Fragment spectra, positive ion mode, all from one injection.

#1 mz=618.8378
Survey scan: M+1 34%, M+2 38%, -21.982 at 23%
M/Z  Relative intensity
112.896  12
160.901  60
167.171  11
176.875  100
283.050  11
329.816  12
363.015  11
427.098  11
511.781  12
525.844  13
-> Reads as inorganic or metal-containing ion. RT 0.3 min. Collision energy 30.

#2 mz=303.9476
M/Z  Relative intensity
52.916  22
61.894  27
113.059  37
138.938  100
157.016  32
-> Reads as inorganic or metal-containing ion. RT 0.3 min. Collision energy 30.

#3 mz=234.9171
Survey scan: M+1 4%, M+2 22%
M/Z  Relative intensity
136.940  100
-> Probably not a sample metabolite as such: salt cluster ion, C2H6O6PK2+. This scan alone may not settle the call. RT 0.4 min. Collision energy 30.

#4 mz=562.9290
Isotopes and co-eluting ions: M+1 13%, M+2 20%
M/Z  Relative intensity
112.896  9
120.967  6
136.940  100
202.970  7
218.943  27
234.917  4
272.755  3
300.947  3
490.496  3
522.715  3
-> Reads as inorganic or metal-containing ion. RT 0.4 min. Collision energy 30.

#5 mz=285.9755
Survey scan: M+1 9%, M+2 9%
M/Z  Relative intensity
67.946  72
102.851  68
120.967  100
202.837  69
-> Reads as inorganic or metal-containing ion. RT 0.4 min. Collision energy 30.

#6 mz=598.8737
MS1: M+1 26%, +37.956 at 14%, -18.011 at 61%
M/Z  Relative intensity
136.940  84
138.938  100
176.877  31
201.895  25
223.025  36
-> Reads as inorganic or metal-containing ion. RT 0.4 min. Collision energy 30.

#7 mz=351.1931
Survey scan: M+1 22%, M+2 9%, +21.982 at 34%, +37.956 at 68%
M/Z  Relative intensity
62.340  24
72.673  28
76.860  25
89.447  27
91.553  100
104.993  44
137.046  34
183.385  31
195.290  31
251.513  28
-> Ion formula probably C18H32KO4+. This ion alone may not settle the call. Much of the strong signal is not assigned to this ion. RT 0.4 min. Collision energy 30.

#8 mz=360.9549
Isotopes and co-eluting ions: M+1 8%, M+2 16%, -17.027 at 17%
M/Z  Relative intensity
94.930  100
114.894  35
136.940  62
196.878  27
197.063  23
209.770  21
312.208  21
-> Reads as inorganic or metal-containing ion. RT 0.4 min. Collision energy 30.

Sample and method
Sample origin: Homo sapiens
Mass spectrometer: Thermo Q Exactive Orbitrap
Extract: methanol
Material: whole blood
Clinical group: healthy control
Method: reversed-phase C18, positive mode
Run details: disease state: Healthy control; sample source: Whole blood
Dataset: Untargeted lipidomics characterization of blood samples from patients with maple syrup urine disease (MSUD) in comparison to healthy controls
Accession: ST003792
